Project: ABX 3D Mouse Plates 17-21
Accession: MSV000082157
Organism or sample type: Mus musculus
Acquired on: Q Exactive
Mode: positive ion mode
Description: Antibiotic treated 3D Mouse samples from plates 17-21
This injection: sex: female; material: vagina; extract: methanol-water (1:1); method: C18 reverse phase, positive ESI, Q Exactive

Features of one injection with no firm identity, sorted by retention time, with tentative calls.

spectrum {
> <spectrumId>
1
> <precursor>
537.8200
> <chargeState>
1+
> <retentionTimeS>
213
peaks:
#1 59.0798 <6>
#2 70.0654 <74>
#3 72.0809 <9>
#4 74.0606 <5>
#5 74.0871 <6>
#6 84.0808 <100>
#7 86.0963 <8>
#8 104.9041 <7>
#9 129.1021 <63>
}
Low-mass fragments fit 129.1021 C6H13N2O+, 86.0963 C5H12N+, 84.0808 C5H10N+, 72.0809 C4H10N+, 70.0654 C4H8N+. Possible markers: 84.0808 (lysine or pipecolate immonium), 70.0654 (proline immonium). Formula: undetermined. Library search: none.

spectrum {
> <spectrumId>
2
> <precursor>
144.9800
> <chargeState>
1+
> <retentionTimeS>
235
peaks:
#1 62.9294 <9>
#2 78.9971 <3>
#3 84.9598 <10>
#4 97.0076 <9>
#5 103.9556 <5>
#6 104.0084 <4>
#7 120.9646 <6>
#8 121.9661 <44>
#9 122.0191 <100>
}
Likely inorganic or metal-containing ion.

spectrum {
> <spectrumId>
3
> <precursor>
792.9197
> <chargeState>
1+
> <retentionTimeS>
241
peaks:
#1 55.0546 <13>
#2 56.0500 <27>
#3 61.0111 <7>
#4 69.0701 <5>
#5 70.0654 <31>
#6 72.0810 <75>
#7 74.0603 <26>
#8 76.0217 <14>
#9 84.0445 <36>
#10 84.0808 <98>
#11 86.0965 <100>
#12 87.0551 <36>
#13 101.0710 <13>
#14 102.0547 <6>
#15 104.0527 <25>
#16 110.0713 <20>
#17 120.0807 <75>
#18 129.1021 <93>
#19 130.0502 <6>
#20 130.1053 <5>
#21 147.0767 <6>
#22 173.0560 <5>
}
Low-mass fragments fit 173.0560 C6H9N2O4+, 147.0767 C5H11N2O3+, 130.0502 C5H8NO3+, 129.1021 C6H13N2O+, 120.0807 C8H10N+, 110.0713 C5H8N3+, 102.0547 C4H8NO2+, 101.0710 C4H9N2O+, 87.0551 C3H7N2O+, 86.0965 C5H12N+, 84.0808 C5H10N+, 84.0445 C4H6NO+, 74.0603 C3H8NO+, 72.0810 C4H10N+, 70.0654 C4H8N+, 69.0701 C5H9+, 56.0500 C3H6N+, 55.0546 C4H7+. Possible markers: 120.0807 (phenylalanine immonium), 110.0713 (histidine immonium), 86.0965 (leucine or isoleucine immonium). Formula: undetermined. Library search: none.

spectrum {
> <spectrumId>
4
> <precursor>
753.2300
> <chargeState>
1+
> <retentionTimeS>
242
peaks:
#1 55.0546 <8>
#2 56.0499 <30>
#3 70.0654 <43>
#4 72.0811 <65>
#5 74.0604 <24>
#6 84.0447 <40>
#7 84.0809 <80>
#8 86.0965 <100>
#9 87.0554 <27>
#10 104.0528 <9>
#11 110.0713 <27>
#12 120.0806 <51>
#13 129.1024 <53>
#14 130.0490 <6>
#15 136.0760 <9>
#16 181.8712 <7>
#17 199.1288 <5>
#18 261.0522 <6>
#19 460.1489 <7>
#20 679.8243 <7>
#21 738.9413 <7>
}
Low-mass fragments fit 136.0760 C8H10NO+, 129.1024 C6H13N2O+, 120.0806 C8H10N+, 110.0713 C5H8N3+, 87.0554 C3H7N2O+, 86.0965 C5H12N+, 84.0809 C5H10N+, 84.0447 C4H6NO+, 74.0604 C3H8NO+, 72.0811 C4H10N+, 70.0654 C4H8N+, 56.0499 C3H6N+, 55.0546 C4H7+. Possible markers: 120.0806 (phenylalanine immonium), 110.0713 (histidine immonium), 86.0965 (leucine or isoleucine immonium). Candidate ion formulas, none certain: C28H41N4O20+ 0.25. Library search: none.

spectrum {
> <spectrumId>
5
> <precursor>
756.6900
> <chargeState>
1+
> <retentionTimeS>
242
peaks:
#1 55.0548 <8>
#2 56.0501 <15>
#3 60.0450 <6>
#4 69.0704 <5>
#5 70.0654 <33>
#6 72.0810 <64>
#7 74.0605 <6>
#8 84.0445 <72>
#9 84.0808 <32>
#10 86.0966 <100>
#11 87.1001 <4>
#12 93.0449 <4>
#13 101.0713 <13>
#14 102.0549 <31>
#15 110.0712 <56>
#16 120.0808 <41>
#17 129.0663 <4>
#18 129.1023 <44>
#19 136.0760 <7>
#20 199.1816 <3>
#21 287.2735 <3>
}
Low-mass fragments fit 136.0760 C8H10NO+, 129.1023 C6H13N2O+, 120.0808 C8H10N+, 110.0712 C5H8N3+, 102.0549 C4H8NO2+, 101.0713 C4H9N2O+, 86.0966 C5H12N+, 84.0808 C5H10N+, 84.0445 C4H6NO+, 74.0605 C3H8NO+, 72.0810 C4H10N+, 70.0654 C4H8N+, 60.0450 C2H6NO+. Possible markers: 120.0808 (phenylalanine immonium), 110.0712 (histidine immonium), 86.0966 (leucine or isoleucine immonium). Formula: undetermined. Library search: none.

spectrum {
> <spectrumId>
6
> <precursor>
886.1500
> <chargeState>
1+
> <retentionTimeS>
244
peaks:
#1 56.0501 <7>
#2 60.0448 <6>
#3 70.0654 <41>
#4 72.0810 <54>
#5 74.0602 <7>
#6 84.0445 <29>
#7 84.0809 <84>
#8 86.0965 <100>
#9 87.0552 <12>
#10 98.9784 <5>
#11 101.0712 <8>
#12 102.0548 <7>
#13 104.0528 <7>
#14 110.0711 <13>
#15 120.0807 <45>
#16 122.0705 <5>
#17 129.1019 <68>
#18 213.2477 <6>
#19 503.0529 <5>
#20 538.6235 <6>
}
Low-mass fragments fit 129.1019 C6H13N2O+, 120.0807 C8H10N+, 110.0711 C5H8N3+, 102.0548 C4H8NO2+, 101.0712 C4H9N2O+, 87.0552 C3H7N2O+, 86.0965 C5H12N+, 84.0809 C5H10N+, 84.0445 C4H6NO+, 74.0602 C3H8NO+, 72.0810 C4H10N+, 70.0654 C4H8N+, 60.0448 C2H6NO+. Possible markers: 120.0807 (phenylalanine immonium), 86.0965 (leucine or isoleucine immonium), 84.0809 (lysine or pipecolate immonium). Formula: undetermined. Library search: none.

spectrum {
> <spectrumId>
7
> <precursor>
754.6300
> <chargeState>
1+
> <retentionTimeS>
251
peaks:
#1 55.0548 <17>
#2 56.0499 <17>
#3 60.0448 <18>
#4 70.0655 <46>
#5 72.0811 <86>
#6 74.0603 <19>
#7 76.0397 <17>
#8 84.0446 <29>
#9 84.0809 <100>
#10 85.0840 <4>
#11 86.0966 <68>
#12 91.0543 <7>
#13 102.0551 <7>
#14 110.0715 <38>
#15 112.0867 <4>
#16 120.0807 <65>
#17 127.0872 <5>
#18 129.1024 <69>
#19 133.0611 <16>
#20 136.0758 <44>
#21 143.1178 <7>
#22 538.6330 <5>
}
Low-mass fragments fit 143.1178 C7H15N2O+, 136.0758 C8H10NO+, 129.1024 C6H13N2O+, 120.0807 C8H10N+, 110.0715 C5H8N3+, 102.0551 C4H8NO2+, 91.0543 C7H7+, 86.0966 C5H12N+, 84.0809 C5H10N+, 84.0446 C4H6NO+, 76.0397 C2H6NO2+, 74.0603 C3H8NO+, 72.0811 C4H10N+, 70.0655 C4H8N+, 60.0448 C2H6NO+, 56.0499 C3H6N+, 55.0548 C4H7+. Possible markers: 136.0758 (tyrosine immonium), 120.0807 (phenylalanine immonium), 110.0715 (histidine immonium). Candidate ion formulas, none certain: C43H84N3O7+ 0.49. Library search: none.

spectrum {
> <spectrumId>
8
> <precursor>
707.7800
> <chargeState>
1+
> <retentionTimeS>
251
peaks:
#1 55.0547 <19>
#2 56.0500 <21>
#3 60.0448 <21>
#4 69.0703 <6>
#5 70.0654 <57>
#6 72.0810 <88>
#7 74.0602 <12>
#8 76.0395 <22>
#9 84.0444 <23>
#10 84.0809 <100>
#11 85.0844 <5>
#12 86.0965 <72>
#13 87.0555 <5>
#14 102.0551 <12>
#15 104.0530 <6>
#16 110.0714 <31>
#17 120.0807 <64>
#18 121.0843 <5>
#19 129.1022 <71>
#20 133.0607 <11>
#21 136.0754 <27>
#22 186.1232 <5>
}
Low-mass fragments fit 136.0754 C8H10NO+, 129.1022 C6H13N2O+, 120.0807 C8H10N+, 110.0714 C5H8N3+, 102.0551 C4H8NO2+, 87.0555 C3H7N2O+, 86.0965 C5H12N+, 84.0809 C5H10N+, 84.0444 C4H6NO+, 76.0395 C2H6NO2+, 74.0602 C3H8NO+, 72.0810 C4H10N+, 70.0654 C4H8N+, 69.0703 C5H9+, 60.0448 C2H6NO+, 56.0500 C3H6N+, 55.0547 C4H7+. Possible markers: 136.0754 (tyrosine immonium), 120.0807 (phenylalanine immonium), 110.0714 (histidine immonium). Formula: undetermined. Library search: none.

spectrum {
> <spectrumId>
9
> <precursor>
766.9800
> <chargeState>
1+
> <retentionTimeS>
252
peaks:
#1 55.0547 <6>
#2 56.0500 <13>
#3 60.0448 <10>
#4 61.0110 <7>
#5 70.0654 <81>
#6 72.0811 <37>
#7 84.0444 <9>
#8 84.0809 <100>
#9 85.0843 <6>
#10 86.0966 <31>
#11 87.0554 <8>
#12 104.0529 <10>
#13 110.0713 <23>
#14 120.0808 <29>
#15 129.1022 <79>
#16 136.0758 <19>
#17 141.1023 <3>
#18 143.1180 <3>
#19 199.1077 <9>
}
Low-mass fragments fit 136.0758 C8H10NO+, 129.1022 C6H13N2O+, 120.0808 C8H10N+, 110.0713 C5H8N3+, 87.0554 C3H7N2O+, 86.0966 C5H12N+, 84.0809 C5H10N+, 84.0444 C4H6NO+, 72.0811 C4H10N+, 70.0654 C4H8N+, 60.0448 C2H6NO+, 56.0500 C3H6N+, 55.0547 C4H7+. Possible markers: 136.0758 (tyrosine immonium), 120.0808 (phenylalanine immonium), 110.0713 (histidine immonium). Formula: undetermined. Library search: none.

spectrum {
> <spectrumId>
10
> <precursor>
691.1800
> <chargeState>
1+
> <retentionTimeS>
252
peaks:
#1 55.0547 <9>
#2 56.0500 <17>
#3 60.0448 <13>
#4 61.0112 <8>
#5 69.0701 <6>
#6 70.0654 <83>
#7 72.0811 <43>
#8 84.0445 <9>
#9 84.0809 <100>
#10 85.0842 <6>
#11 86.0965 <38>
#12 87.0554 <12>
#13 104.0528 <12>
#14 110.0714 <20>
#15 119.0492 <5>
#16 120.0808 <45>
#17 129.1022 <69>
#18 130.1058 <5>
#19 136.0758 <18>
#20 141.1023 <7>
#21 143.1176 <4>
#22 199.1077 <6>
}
Low-mass fragments fit 141.1023 C7H13N2O+, 136.0758 C8H10NO+, 129.1022 C6H13N2O+, 120.0808 C8H10N+, 110.0714 C5H8N3+, 87.0554 C3H7N2O+, 86.0965 C5H12N+, 84.0809 C5H10N+, 84.0445 C4H6NO+, 72.0811 C4H10N+, 70.0654 C4H8N+, 69.0701 C5H9+, 60.0448 C2H6NO+, 56.0500 C3H6N+, 55.0547 C4H7+. Possible markers: 136.0758 (tyrosine immonium), 120.0808 (phenylalanine immonium), 110.0714 (histidine immonium). Formula: undetermined. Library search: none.

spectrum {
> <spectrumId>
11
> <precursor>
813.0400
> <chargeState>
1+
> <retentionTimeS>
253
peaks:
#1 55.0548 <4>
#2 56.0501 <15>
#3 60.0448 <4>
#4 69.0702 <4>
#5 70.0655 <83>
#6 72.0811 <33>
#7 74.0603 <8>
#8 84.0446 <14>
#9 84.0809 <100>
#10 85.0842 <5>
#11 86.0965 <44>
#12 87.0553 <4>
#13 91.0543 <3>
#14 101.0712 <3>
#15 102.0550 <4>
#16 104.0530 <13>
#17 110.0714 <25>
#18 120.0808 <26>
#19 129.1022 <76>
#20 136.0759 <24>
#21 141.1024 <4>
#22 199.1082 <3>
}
Low-mass fragments fit 136.0759 C8H10NO+, 129.1022 C6H13N2O+, 120.0808 C8H10N+, 110.0714 C5H8N3+, 86.0965 C5H12N+, 84.0809 C5H10N+, 84.0446 C4H6NO+, 74.0603 C3H8NO+, 72.0811 C4H10N+, 70.0655 C4H8N+. Possible markers: 136.0759 (tyrosine immonium), 120.0808 (phenylalanine immonium), 110.0714 (histidine immonium). Formula: undetermined. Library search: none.

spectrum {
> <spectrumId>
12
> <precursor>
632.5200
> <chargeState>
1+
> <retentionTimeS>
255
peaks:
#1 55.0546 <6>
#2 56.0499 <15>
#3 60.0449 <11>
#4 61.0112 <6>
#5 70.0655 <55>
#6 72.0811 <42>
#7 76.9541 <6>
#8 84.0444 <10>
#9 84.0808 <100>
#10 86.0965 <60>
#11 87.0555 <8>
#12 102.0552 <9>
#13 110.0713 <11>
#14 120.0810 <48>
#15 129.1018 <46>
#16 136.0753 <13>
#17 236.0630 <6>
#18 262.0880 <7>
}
Low-mass fragments fit 136.0753 C8H10NO+, 129.1018 C6H13N2O+, 120.0810 C8H10N+, 110.0713 C5H8N3+, 102.0552 C4H8NO2+, 87.0555 C3H7N2O+, 86.0965 C5H12N+, 84.0808 C5H10N+, 84.0444 C4H6NO+, 72.0811 C4H10N+, 70.0655 C4H8N+, 60.0449 C2H6NO+, 56.0499 C3H6N+, 55.0546 C4H7+. Possible markers: 120.0810 (phenylalanine immonium), 86.0965 (leucine or isoleucine immonium), 84.0808 (lysine or pipecolate immonium). Candidate ion formulas, none certain: C34H70N3O7+ 0.24. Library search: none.

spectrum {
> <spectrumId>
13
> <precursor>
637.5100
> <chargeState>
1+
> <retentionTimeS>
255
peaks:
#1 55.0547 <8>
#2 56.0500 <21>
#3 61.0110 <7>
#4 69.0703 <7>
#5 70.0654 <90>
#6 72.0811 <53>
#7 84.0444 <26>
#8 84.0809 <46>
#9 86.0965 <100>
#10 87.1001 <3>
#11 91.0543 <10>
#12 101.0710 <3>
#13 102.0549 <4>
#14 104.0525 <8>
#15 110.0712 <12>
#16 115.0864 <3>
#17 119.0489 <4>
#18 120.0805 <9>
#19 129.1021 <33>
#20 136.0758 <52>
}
Low-mass fragments fit 136.0758 C8H10NO+, 129.1021 C6H13N2O+, 120.0805 C8H10N+, 110.0712 C5H8N3+, 91.0543 C7H7+, 86.0965 C5H12N+, 84.0809 C5H10N+, 84.0444 C4H6NO+, 72.0811 C4H10N+, 70.0654 C4H8N+, 69.0703 C5H9+, 56.0500 C3H6N+, 55.0547 C4H7+. Possible markers: 136.0758 (tyrosine immonium), 86.0965 (leucine or isoleucine immonium), 84.0809 (lysine or pipecolate immonium). Formula: undetermined. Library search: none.

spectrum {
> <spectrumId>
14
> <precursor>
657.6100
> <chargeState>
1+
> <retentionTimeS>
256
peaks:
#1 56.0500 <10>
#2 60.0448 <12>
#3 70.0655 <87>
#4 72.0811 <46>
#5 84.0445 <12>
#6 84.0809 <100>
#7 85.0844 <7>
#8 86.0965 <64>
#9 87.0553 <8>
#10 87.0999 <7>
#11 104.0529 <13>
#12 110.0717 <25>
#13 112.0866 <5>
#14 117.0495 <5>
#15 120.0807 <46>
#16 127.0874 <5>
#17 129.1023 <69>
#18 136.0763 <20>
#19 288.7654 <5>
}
Low-mass fragments fit 129.1023 C6H13N2O+, 120.0807 C8H10N+, 112.0866 C5H10N3+, 110.0717 C5H8N3+, 87.0553 C3H7N2O+, 86.0965 C5H12N+, 84.0809 C5H10N+, 84.0445 C4H6NO+, 72.0811 C4H10N+, 70.0655 C4H8N+, 60.0448 C2H6NO+, 56.0500 C3H6N+. Possible markers: 120.0807 (phenylalanine immonium), 110.0717 (histidine immonium), 86.0965 (leucine or isoleucine immonium). Formula: undetermined. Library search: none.

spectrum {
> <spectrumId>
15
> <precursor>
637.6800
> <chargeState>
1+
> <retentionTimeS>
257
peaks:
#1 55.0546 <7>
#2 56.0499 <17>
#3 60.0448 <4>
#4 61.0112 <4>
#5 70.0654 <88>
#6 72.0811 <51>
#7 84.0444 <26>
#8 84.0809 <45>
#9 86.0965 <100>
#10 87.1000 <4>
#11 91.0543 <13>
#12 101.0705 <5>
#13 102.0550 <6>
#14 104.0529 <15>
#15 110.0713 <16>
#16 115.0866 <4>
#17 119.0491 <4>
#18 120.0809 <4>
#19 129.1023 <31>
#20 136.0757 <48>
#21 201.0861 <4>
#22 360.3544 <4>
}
Low-mass fragments fit 136.0757 C8H10NO+, 129.1023 C6H13N2O+, 110.0713 C5H8N3+, 102.0550 C4H8NO2+, 91.0543 C7H7+, 86.0965 C5H12N+, 84.0809 C5H10N+, 84.0444 C4H6NO+, 72.0811 C4H10N+, 70.0654 C4H8N+, 56.0499 C3H6N+, 55.0546 C4H7+. Possible markers: 136.0757 (tyrosine immonium), 110.0713 (histidine immonium), 86.0965 (leucine or isoleucine immonium). Formula: undetermined. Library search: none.

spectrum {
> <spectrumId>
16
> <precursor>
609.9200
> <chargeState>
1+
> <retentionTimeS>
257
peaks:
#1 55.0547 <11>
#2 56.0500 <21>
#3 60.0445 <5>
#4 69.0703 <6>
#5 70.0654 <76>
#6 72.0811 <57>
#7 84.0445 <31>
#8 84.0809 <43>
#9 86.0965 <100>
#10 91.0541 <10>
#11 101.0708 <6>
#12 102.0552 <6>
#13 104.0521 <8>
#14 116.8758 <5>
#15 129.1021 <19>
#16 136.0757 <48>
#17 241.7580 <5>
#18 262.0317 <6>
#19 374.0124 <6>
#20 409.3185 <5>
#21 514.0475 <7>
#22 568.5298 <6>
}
Low-mass fragments fit 136.0757 C8H10NO+, 129.1021 C6H13N2O+, 102.0552 C4H8NO2+, 101.0708 C4H9N2O+, 91.0541 C7H7+, 86.0965 C5H12N+, 84.0809 C5H10N+, 84.0445 C4H6NO+, 72.0811 C4H10N+, 70.0654 C4H8N+, 69.0703 C5H9+, 56.0500 C3H6N+, 55.0547 C4H7+. Possible markers: 136.0757 (tyrosine immonium), 86.0965 (leucine or isoleucine immonium), 84.0809 (lysine or pipecolate immonium). Formula: undetermined. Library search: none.

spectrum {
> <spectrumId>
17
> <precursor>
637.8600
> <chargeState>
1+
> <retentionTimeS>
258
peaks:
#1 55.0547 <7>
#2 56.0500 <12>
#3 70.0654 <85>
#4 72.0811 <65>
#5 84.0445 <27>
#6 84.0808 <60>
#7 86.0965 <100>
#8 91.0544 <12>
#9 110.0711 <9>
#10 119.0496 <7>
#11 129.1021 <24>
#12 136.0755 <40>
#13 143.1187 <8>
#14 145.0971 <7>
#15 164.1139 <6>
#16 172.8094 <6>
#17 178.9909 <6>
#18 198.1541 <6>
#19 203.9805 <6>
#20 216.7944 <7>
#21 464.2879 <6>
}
Low-mass fragments fit 145.0971 C6H13N2O2+, 136.0755 C8H10NO+, 129.1021 C6H13N2O+, 110.0711 C5H8N3+, 91.0544 C7H7+, 86.0965 C5H12N+, 84.0808 C5H10N+, 84.0445 C4H6NO+, 72.0811 C4H10N+, 70.0654 C4H8N+, 56.0500 C3H6N+, 55.0547 C4H7+. Possible markers: 136.0755 (tyrosine immonium), 86.0965 (leucine or isoleucine immonium), 84.0808 (lysine or pipecolate immonium). Formula: undetermined. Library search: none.

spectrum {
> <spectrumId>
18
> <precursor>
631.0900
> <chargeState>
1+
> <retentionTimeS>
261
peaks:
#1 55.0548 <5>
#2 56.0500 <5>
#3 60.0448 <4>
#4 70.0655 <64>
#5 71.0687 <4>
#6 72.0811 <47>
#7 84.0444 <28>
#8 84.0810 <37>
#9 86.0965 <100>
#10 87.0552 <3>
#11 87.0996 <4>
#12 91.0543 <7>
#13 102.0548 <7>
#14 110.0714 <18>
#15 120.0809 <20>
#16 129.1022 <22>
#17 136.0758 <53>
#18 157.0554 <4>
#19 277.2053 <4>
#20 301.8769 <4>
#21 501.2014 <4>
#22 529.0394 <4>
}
Low-mass fragments fit 136.0758 C8H10NO+, 129.1022 C6H13N2O+, 120.0809 C8H10N+, 110.0714 C5H8N3+, 102.0548 C4H8NO2+, 91.0543 C7H7+, 86.0965 C5H12N+, 84.0810 C5H10N+, 84.0444 C4H6NO+, 72.0811 C4H10N+, 70.0655 C4H8N+. Possible markers: 136.0758 (tyrosine immonium), 120.0809 (phenylalanine immonium), 110.0714 (histidine immonium). Formula: undetermined. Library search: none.

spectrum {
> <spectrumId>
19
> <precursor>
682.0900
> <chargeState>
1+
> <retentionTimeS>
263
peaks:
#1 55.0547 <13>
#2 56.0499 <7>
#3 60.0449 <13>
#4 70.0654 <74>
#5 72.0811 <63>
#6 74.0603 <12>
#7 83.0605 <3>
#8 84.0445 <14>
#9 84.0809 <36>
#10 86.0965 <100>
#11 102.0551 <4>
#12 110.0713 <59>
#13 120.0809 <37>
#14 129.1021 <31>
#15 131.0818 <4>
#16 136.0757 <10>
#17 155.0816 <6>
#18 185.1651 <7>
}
Low-mass fragments fit 155.0816 C7H11N2O2+, 136.0757 C8H10NO+, 129.1021 C6H13N2O+, 120.0809 C8H10N+, 110.0713 C5H8N3+, 86.0965 C5H12N+, 84.0809 C5H10N+, 84.0445 C4H6NO+, 74.0603 C3H8NO+, 72.0811 C4H10N+, 70.0654 C4H8N+, 60.0449 C2H6NO+, 56.0499 C3H6N+, 55.0547 C4H7+. Possible markers: 120.0809 (phenylalanine immonium), 110.0713 (histidine immonium), 86.0965 (leucine or isoleucine immonium). Formula: undetermined. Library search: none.

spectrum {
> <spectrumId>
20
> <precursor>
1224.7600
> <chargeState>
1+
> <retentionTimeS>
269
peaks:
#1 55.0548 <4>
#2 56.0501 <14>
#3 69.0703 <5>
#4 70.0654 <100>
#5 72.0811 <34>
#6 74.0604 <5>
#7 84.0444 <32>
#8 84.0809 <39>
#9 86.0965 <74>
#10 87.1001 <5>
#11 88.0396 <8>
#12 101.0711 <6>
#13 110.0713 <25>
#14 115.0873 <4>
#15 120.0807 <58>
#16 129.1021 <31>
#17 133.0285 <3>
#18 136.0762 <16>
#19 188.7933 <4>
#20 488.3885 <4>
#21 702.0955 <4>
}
Low-mass fragments fit 136.0762 C8H10NO+, 129.1021 C6H13N2O+, 120.0807 C8H10N+, 110.0713 C5H8N3+, 101.0711 C4H9N2O+, 88.0396 C3H6NO2+, 86.0965 C5H12N+, 84.0809 C5H10N+, 84.0444 C4H6NO+, 72.0811 C4H10N+, 70.0654 C4H8N+, 69.0703 C5H9+. Possible markers: 136.0762 (tyrosine immonium), 120.0807 (phenylalanine immonium), 110.0713 (histidine immonium). Formula: undetermined. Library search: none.

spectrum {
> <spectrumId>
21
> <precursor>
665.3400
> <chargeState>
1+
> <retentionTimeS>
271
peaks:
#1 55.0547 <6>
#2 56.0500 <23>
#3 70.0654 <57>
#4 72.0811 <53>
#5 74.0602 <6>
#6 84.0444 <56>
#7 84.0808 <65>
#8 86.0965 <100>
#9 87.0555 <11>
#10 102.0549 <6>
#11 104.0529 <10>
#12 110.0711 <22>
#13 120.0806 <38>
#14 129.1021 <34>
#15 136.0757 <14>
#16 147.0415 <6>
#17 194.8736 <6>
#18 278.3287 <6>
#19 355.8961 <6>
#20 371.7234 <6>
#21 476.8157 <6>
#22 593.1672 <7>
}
Low-mass fragments fit 136.0757 C8H10NO+, 129.1021 C6H13N2O+, 120.0806 C8H10N+, 110.0711 C5H8N3+, 102.0549 C4H8NO2+, 87.0555 C3H7N2O+, 86.0965 C5H12N+, 84.0808 C5H10N+, 84.0444 C4H6NO+, 74.0602 C3H8NO+, 72.0811 C4H10N+, 70.0654 C4H8N+, 56.0500 C3H6N+, 55.0547 C4H7+. Possible markers: 120.0806 (phenylalanine immonium), 110.0711 (histidine immonium), 86.0965 (leucine or isoleucine immonium). Formula: undetermined. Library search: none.

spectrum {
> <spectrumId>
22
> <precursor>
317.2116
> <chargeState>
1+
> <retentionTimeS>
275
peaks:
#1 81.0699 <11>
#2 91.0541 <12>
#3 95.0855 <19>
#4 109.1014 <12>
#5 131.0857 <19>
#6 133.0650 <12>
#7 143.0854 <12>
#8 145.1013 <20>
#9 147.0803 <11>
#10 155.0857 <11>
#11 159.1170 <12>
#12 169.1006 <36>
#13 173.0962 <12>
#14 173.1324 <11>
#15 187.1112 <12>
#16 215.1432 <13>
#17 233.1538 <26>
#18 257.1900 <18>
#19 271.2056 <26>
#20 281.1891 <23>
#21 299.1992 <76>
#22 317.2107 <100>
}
Ion formula C20H29O3+; adduct and structure open.
Peaks:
  81.0699 = C6H9+
  91.0541 = C7H7+
  95.0855 = C7H11+
  109.1014 = C8H13+
  131.0857 = C10H11+
  133.0650 = C9H9O+
  143.0854 = C11H11+
  145.1013 = C11H13+
  147.0803 = C10H11O+
  155.0857 = C12H11+
  159.1170 = C12H15+
  169.1006 = C13H13+
  173.0962 = C12H13O+
  173.1324 = C13H17+
  187.1112 = C13H15O+
  215.1432 = C15H19O+
  233.1538 = C15H21O2+ loss of C5H8O
  257.1900 = C18H25O+ loss of C2H4O2
  271.2056 = C19H27O+ loss of CH2O2
  281.1891 = C20H25O+ loss of 2 H2O
  317.2107 = C20H29O3+ (precursor)
Possible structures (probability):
  0.34 Prostaglandin E2, CCCCCC(O)C=CC1C(O)CC(=O)C1CC=CCCCC(=O)O as [M+H-2H2O]+
  0.14 CCCCC=CC=CC1C(=O)CC(O)C1CC=CCCCC(=O)O as [M+H-H2O]+
  0.12 Prostaglandin J2, CCCCCC(O)C=CC1C(=O)C=CC1CC=CCCCC(=O)O as [M+H-H2O]+
  0.09 CCCCCC(O)C=CC1C(=O)CC2OC(=O)CCCC=CCC21 as [M+H-H2O]+
  0.31 other
